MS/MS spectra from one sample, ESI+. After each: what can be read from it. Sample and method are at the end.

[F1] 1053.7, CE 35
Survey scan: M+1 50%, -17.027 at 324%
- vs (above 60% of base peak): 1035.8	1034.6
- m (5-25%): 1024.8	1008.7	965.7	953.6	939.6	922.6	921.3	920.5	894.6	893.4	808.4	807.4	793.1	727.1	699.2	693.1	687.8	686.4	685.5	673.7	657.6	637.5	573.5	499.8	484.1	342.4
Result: Ion formula probably C53H97N8O13+. This ion alone may not settle the call. tR 6123 s.

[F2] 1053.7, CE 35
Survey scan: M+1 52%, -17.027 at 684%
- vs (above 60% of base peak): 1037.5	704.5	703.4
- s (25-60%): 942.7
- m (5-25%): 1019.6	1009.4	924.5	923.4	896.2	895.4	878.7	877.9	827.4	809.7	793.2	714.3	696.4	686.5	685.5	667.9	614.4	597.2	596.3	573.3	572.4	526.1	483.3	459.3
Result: Ion formula probably C53H97N8O13+. tR 6115 s.

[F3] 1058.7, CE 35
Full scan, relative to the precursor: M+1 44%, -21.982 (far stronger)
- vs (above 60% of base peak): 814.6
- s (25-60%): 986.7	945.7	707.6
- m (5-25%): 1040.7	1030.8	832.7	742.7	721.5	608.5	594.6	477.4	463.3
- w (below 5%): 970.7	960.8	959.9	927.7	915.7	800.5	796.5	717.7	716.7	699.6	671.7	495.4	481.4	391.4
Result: Ion formula probably C53H93N7NaO13+. This ion alone may not settle the call. tR 6136 s.

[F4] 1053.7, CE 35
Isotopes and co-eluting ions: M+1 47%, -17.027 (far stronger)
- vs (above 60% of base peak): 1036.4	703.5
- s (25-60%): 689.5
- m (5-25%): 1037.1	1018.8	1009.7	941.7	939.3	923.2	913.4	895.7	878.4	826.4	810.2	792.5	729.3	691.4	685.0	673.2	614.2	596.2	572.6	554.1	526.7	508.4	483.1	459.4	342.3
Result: Ion formula probably C53H97N8O13+. This ion alone may not settle the call. tR 6135 s.

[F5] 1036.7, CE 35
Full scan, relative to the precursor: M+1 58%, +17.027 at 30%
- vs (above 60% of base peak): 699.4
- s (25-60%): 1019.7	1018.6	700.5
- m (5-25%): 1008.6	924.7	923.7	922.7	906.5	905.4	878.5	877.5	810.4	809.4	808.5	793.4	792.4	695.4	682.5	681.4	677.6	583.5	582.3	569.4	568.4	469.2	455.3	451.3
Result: Ion formula probably C53H94N7O13+. tR 6124 s.

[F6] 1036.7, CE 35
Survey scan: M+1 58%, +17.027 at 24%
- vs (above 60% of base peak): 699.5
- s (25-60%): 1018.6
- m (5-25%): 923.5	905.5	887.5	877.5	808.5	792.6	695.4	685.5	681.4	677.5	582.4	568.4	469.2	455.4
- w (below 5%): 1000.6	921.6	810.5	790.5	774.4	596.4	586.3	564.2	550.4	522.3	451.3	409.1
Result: Ion formula probably C53H94N7O13+. This scan alone may not settle the call. tR 6126 s.

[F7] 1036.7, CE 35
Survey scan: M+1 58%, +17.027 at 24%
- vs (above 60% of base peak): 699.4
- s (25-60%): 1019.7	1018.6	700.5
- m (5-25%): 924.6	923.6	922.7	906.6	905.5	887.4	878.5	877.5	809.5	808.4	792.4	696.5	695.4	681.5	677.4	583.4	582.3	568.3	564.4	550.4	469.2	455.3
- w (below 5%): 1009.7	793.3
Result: C53H94N7O13+; most likely C53H93N7O13 as [M+H]+. No structure assigned. tR 6126 s.

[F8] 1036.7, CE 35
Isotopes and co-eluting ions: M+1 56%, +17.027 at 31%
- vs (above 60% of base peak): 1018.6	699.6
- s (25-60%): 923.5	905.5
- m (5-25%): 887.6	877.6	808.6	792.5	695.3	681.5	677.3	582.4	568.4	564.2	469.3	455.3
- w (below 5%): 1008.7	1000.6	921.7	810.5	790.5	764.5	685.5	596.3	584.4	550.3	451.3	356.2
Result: Ion formula probably C53H94N7O13+. tR 6122 s.

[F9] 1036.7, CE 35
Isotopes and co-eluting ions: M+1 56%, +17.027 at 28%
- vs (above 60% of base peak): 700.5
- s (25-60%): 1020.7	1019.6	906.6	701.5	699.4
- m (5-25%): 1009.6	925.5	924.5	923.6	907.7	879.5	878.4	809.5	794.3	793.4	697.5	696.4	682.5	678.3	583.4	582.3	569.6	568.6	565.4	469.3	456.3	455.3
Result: Ion formula probably C53H94N7O13+. tR 6103 s.

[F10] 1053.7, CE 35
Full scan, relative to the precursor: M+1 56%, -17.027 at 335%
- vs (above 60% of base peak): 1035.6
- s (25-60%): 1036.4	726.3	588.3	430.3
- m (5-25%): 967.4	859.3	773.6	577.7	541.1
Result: Ion formula probably C53H97N8O13+. This ion alone may not settle the call. tR 6125 s.

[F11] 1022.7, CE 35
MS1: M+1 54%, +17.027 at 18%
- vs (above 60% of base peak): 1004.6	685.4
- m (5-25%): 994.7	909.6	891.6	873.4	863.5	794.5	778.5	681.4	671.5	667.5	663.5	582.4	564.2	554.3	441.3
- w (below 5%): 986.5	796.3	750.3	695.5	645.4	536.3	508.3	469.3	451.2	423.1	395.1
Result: [M+H]+ of C52H91N7O13; a weak lead is Surfactin, CCCCCCCCCCCC1CC(=O)NC(CCC(=O)O)C(=O)NC(CC(C)C)C(=O)NC(CC(C)C)C(=O)NC(C(C)C)C(=O)NC(CC(=O)O)C(=O)NC(CC(C)C)C(=O)NC(CC(C)C)C(=O)O1 or something close to it. tR 6104 s.

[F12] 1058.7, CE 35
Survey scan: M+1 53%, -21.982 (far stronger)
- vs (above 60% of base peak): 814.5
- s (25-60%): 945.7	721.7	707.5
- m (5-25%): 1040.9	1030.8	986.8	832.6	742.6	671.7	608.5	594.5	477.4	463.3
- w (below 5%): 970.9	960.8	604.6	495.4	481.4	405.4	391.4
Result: Ion formula probably C53H93N7NaO13+. tR 6135 s.
Structure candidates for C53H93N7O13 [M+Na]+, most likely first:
- Surfactin C, CC(C)CCCCCCCCCC1CC(O)=NC(CCC(=O)O)C(O)=NC(CC(C)C)C(O)=NC(CC(C)C)C(O)=NC(C(C)C)C(O)=NC(CC(=O)O)C(O)=NC(CC(C)C)C(O)=NC(CC(C)C)C(=O)O1: 0.30
- other: 0.70

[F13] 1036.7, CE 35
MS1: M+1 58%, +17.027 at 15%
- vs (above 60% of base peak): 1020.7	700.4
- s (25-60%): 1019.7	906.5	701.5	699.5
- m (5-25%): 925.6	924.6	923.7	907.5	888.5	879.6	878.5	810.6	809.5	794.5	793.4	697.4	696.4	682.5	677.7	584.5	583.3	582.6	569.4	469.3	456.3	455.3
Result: Ion formula probably C53H94N7O13+. This scan alone may not settle the call. tR 6128 s.

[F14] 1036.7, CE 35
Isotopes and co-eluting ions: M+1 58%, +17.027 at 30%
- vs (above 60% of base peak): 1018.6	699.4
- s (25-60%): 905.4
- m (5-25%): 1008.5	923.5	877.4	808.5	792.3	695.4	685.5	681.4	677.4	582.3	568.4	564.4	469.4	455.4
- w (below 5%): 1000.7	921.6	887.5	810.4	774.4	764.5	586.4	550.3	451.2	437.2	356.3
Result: Ion formula probably C53H94N7O13+. This scan alone may not settle the call. tR 6124 s.

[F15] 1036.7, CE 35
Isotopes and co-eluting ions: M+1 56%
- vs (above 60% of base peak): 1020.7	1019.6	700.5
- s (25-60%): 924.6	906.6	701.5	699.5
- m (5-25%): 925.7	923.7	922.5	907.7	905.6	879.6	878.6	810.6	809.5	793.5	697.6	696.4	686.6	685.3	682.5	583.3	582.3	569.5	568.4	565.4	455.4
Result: Ion formula probably C53H94N7O13+. This scan alone may not settle the call. tR 6132 s.

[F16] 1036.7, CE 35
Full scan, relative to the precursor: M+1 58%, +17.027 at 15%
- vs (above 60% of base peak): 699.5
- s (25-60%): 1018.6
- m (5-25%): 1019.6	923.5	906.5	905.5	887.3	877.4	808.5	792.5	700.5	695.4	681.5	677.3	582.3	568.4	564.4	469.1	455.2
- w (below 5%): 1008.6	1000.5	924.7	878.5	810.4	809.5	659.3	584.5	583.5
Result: Ion formula probably C53H94N7O13+. This scan alone may not settle the call. tR 6128 s.

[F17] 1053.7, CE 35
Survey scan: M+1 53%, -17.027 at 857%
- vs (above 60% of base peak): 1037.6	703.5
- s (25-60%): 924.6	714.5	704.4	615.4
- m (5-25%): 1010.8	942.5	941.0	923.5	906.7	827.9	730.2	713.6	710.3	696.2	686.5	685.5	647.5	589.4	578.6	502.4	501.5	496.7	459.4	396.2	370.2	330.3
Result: Ion formula probably C53H97N8O13+. tR 6114 s.

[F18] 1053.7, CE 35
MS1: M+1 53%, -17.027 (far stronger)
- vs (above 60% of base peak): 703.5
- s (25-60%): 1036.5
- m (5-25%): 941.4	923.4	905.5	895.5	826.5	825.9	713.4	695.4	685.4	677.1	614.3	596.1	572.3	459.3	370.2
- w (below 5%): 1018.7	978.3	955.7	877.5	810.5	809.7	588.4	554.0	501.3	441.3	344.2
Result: [M+NH4]+ of C53H93N7O13; a weak lead is Surfactin C, CC(C)CCCCCCCCCC1CC(O)=NC(CCC(=O)O)C(O)=NC(CC(C)C)C(O)=NC(CC(C)C)C(O)=NC(C(C)C)C(O)=NC(CC(=O)O)C(O)=NC(CC(C)C)C(O)=NC(CC(C)C)C(=O)O1 or something close to it. tR 6110 s.
Structure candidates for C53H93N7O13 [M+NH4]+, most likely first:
- Surfactin C, CC(C)CCCCCCCCCC1CC(O)=NC(CCC(=O)O)C(O)=NC(CC(C)C)C(O)=NC(CC(C)C)C(O)=NC(C(C)C)C(O)=NC(CC(=O)O)C(O)=NC(CC(C)C)C(O)=NC(CC(C)C)C(=O)O1: 0.24
- other: 0.76

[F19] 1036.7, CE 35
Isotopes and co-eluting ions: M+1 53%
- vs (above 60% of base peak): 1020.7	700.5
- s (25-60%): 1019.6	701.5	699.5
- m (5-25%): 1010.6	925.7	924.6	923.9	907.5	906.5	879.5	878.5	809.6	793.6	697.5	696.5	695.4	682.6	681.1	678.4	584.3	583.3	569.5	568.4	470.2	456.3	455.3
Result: Ion formula probably C53H94N7O13+. tR 6130 s.

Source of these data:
Listed for the study as a whole: food metagenome, blank sample
Mass spectrometer: LTQ-FT (Thermo Fisher Scientific)
This injection: food: Natto; organism: food metagenome
Project: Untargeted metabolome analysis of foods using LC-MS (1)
